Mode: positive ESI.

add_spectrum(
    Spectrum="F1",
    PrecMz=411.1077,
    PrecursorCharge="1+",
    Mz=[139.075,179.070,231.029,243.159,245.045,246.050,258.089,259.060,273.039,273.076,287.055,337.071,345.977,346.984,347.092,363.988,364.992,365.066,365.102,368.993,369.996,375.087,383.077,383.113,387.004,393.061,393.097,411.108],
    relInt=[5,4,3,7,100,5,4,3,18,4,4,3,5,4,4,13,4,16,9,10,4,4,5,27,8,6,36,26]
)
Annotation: C22H19O8+; most likely C22H18O8 as [M+H]+. No structure assigned. tR 2106 s.
Annotated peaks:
- 411.108 C22H19O8+ precursor
- 393.097 C22H17O7+ loss of H2O
- 383.113 C21H19O7+ loss of CO
- 383.077 C20H15O8+ loss of C2H4
- 365.066 C20H13O7+ loss of C2H6O
- 273.039 C14H9O6+
- 245.045 C13H9O5+
- 139.075 C8H11O2+

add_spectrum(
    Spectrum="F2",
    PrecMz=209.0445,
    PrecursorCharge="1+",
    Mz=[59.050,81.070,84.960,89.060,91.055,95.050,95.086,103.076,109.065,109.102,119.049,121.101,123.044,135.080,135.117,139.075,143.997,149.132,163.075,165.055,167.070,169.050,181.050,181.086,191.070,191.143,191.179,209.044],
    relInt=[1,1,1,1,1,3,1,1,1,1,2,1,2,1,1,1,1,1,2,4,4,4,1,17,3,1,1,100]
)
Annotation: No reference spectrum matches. Formula: undetermined. Neutral losses: CO2 to 165.055, C3H2O3 to 123.044. By mass alone: 123.044 C7H7O2+, 95.050 C6H7O+, 91.055 C7H7+, 89.060 C4H9O2+, 81.070 C6H9+. tR 2107 s.

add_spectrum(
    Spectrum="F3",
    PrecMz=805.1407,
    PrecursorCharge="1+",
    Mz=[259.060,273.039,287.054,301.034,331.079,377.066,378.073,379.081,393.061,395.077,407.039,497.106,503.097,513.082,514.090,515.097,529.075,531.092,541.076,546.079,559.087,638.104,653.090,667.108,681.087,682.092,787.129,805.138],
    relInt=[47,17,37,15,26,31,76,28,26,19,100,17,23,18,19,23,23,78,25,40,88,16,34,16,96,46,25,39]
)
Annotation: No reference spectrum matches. Formula: undetermined. tR 2123 s.

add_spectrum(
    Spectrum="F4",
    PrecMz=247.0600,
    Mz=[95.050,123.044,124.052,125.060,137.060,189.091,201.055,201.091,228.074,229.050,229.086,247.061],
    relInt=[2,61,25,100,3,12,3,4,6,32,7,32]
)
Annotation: Composition C13H11O5+; not identified further. tR 2106 s.
Annotated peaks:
- 247.061 C13H11O5+ precursor
- 229.050 C13H9O4+ loss of H2O
- 124.052 C7H8O2+•
- 123.044 C7H7O2+

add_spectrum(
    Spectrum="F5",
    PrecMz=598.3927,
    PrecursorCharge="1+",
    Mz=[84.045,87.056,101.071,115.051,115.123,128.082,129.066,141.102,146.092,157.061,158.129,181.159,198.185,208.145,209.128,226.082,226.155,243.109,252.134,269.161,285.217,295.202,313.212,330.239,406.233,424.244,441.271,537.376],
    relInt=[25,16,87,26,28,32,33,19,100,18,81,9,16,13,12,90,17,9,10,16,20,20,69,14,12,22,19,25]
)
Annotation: C28H52N7O7+; most likely C28H51N7O7 as [M+H]+. No structure assigned. tR 2103 s.
Annotated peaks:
- 537.376 C27H49N6O5+ loss of CH3NO2
- 406.233 C19H30N6O4+•
- 295.202 C16H27N2O3+
- 252.134 C10H16N6O2+•
- 243.109 C9H15N4O4+
- 226.155 C11H20N3O2+
- 226.082 C9H12N3O4+
- 209.128 C11H17N2O2+
- 208.145 C11H18N3O+
- 198.185 C12H24NO+
- 181.159 C12H21O+
- 158.129 C7H16N3O+
- 157.061 C6H9N2O3+
- 146.092 C5H12N3O2+
- 141.102 C7H13N2O+
- 129.066 C5H9N2O2+
- 128.082 C5H10N3O+
- 115.123 C6H15N2+
- 115.051 C4H7N2O2+
- 101.071 C4H9N2O+
- 87.056 C3H7N2O+
- 84.045 C4H6NO+

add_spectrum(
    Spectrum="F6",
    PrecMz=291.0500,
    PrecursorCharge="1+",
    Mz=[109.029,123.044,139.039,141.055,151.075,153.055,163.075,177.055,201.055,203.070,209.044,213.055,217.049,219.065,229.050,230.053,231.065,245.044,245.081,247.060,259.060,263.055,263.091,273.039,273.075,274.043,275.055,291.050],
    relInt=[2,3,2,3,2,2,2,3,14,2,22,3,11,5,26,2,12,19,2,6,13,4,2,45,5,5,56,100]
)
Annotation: C14H11O7+; most likely C14H10O7 as [M+H]+. No structure assigned. tR 2110 s.

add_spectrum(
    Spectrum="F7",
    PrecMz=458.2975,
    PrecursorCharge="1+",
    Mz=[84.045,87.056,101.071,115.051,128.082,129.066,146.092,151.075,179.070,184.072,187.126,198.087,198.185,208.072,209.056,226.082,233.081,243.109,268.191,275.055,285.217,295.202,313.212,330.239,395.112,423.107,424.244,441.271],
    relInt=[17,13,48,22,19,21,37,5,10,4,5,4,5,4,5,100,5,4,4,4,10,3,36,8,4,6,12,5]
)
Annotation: Tentatively Penicimutalide G, CCCCCCCCCC(O)CC(=O)NC(CC(N)=O)C(=O)NC(CCC(N)=O)C(N)=O or a related isomer (C21H39N5O6, [M+H]+). tR 2111 s.
Structure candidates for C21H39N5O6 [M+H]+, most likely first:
- Penicimutalide G, CCCCCCCCCC(O)CC(=O)NC(CC(N)=O)C(=O)NC(CCC(N)=O)C(N)=O: 42%
- not listed: 58%
Annotated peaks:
- 330.239 C16H32N3O4+
- 268.191 C15H26NO3+
- 233.081 C13H13O4+
- 226.082 C9H12N3O4+
- 209.056 C9H9N2O4+
- 208.072 C9H10N3O3+
- 198.185 C12H24NO+
- 179.070 C10H11O3+
- 151.075 C9H11O2+
- 146.092 C5H12N3O2+
- 129.066 C5H9N2O2+
- 128.082 C5H10N3O+
- 115.051 C4H7N2O2+
- 101.071 C4H9N2O+
- 87.056 C3H7N2O+
- 84.045 C4H6NO+

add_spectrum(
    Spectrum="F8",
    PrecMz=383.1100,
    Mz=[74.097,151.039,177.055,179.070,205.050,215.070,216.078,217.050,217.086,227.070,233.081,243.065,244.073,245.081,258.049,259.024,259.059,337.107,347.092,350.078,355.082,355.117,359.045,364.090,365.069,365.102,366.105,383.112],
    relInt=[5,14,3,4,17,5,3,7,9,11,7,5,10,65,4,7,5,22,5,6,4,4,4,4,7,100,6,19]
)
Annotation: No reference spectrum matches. Candidate ion formulas, none certain: C19H20NaO7+ (score 0.84, explains 83%). If right, neutral C19H20O7, [M+Na]+. Assuming C19H20NaO7+: assigned ions: 365.102 C19H18NaO6+, 355.117 C18H20NaO6+, 337.107 C18H18NaO5+, 259.059 C12H12NaO5+, 259.024 C13H7O6+, 245.081 C14H13O4+, 243.065 C14H11O4+, 233.081 C13H13O4+, 227.070 C14H11O3+, 217.086 C13H13O3+, 217.050 C12H9O4+, 215.070 C13H11O3+, 205.050 C11H9O4+, 179.070 C10H11O3+, 151.039 C8H7O3+. tR 2124 s.

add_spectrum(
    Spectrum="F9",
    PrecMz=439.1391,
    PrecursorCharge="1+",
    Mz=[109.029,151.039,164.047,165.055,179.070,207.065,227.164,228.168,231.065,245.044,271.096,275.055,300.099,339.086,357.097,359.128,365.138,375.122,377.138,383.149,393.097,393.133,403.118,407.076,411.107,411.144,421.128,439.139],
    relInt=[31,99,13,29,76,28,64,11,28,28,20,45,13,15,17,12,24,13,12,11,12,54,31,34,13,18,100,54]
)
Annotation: C24H23O8+; most likely C24H22O8 as [M+H]+. No structure assigned. tR 2138 s.
Annotated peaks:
- 439.139 C24H23O8+ precursor
- 411.107 C22H19O8+ loss of C2H4
- 403.118 C24H19O6+ loss of 2 H2O
- 365.138 C22H21O5+ loss of C2H2O3
- 359.128 C23H19O4+ loss of CH4O4
- 339.086 C19H15O6+
- 271.096 C16H15O4+
- 245.044 C13H9O5+
- 231.065 C13H11O4+
- 207.065 C11H11O4+
- 179.070 C10H11O3+
- 165.055 C9H9O3+
- 164.047 C9H8O3+•
- 151.039 C8H7O3+
- 109.029 C6H5O2+

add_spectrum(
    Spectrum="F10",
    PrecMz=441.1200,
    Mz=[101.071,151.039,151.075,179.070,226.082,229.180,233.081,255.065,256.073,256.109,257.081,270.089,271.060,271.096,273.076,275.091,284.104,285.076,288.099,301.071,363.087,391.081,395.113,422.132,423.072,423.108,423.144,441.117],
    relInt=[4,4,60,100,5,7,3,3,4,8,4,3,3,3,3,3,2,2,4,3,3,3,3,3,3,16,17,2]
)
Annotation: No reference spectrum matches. Candidate ion formulas, none certain: C24H17N4O5+ (score 0.53, explains 69%). tR 2117 s.

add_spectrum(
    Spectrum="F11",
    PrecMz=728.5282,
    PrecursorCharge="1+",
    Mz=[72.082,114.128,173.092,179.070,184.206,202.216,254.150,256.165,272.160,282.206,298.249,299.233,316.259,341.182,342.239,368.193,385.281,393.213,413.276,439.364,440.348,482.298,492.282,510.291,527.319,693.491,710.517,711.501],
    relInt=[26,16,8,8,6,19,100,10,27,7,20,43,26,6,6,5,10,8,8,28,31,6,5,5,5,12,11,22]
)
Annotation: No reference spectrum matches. Formula: undetermined. By mass alone: 173.092 C7H13N2O3+, 114.128 C7H16N+, 72.082 C4H10N+. tR 2135 s.

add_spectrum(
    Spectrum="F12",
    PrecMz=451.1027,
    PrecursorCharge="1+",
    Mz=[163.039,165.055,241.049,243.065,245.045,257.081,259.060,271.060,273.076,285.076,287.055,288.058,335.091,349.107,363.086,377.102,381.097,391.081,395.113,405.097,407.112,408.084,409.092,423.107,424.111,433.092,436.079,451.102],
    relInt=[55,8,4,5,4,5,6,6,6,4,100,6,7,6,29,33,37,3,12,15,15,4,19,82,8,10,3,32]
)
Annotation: Composition C24H19O9+; not identified further. tR 2108 s.
Annotated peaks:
- 451.102 C24H19O9+ precursor
- 433.092 C24H17O8+ loss of H2O
- 423.107 C23H19O8+ loss of CO
- 409.092 C22H17O8+ loss of C2H2O
- 407.112 C23H19O7+ loss of CO2
- 405.097 C23H17O7+ loss of CH2O2
- 395.113 C22H19O7+ loss of C2O2
- 377.102 C22H17O6+ loss of C2H2O3
- 363.086 C21H15O6+ loss of C3H4O3
- 273.076 C15H13O5+
- 257.081 C15H13O4+
- 245.045 C13H9O5+
- 243.065 C14H11O4+
- 165.055 C9H9O3+
- 163.039 C9H7O3+

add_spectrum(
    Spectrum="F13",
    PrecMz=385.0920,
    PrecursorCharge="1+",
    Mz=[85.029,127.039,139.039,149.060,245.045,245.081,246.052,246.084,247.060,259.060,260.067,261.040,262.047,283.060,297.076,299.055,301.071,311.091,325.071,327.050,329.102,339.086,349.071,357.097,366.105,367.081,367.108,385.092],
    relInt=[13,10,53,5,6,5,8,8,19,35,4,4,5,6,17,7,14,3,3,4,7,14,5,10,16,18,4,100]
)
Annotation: Composition C20H17O8+; not identified further. A better scan would help confirm this. tR 2124 s.
Annotated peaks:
- 385.092 C20H17O8+ precursor
- 367.081 C20H15O7+ loss of H2O
- 357.097 C19H17O7+ loss of CO
- 349.071 C20H13O6+ loss of 2 H2O
- 339.086 C19H15O6+ loss of CH2O2
- 329.102 C18H17O6+ loss of C2O2
- 327.050 C17H11O7+ loss of C3H6O
- 325.071 C18H13O6+ loss of C2H4O2
- 311.091 C18H15O5+ loss of C2H2O3
- 301.071 C16H13O6+ loss of C4H4O2
- 299.055 C16H11O6+ loss of C4H6O2
- 297.076 C17H13O5+ loss of C3H4O3
- 283.060 C16H11O5+
- 261.040 C13H9O6+
- 259.060 C14H11O5+
- 247.060 C13H11O5+
- 246.052 C13H10O5+•
- 245.081 C14H13O4+
- 245.045 C13H9O5+
- 149.060 C9H9O2+
- 139.039 C7H7O3+
- 127.039 C6H7O3+
- 85.029 C4H5O2+

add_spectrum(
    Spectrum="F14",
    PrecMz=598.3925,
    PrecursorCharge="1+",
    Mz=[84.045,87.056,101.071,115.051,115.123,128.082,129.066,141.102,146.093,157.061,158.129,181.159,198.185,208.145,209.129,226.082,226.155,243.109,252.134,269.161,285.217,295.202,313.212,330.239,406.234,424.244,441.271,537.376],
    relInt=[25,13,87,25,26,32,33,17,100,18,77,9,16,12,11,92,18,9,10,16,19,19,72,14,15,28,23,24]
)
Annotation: C28H52N7O7+; most likely C28H51N7O7 as [M+H]+. No structure assigned. tR 2135 s.
Annotated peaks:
- 537.376 C27H49N6O5+ loss of CH3NO2
- 441.271 C21H37N4O6+
- 295.202 C16H27N2O3+
- 285.217 C15H29N2O3+
- 252.134 C12H18N3O3+
- 243.109 C9H15N4O4+
- 226.155 C11H20N3O2+
- 226.082 C9H12N3O4+
- 209.129 C11H17N2O2+
- 208.145 C11H18N3O+
- 198.185 C12H24NO+
- 181.159 C12H21O+
- 158.129 C7H16N3O+
- 157.061 C6H9N2O3+
- 146.093 C5H12N3O2+
- 141.102 C7H13N2O+
- 129.066 C5H9N2O2+
- 128.082 C5H10N3O+
- 115.123 C6H15N2+
- 115.051 C4H7N2O2+
- 101.071 C4H9N2O+
- 87.056 C3H7N2O+
- 84.045 C4H6NO+

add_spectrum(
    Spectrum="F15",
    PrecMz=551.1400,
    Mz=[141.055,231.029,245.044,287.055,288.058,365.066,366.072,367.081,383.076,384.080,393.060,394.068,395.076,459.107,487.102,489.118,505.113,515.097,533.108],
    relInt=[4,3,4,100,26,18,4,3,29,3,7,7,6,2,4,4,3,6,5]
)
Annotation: C25H27O14+; most likely C25H26O14 as [M+H]+. No structure assigned. tR 2133 s.

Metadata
Species: Aspergillus nidulans
Instrument: Q Exactive
Preparation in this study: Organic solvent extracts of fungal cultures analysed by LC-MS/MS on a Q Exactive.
Study design: Aspergillus nidulans wild type is compared with a strain in which the histone deacetylase RpdA is knocked down, to see how HDAC loss changes the secondary metabolome. Three biological replicates of each strain were extracted with organic solvent.
Strain: FGSC A4
Genotype: rpdA knockdown
Extract: organic solvent extract
Study: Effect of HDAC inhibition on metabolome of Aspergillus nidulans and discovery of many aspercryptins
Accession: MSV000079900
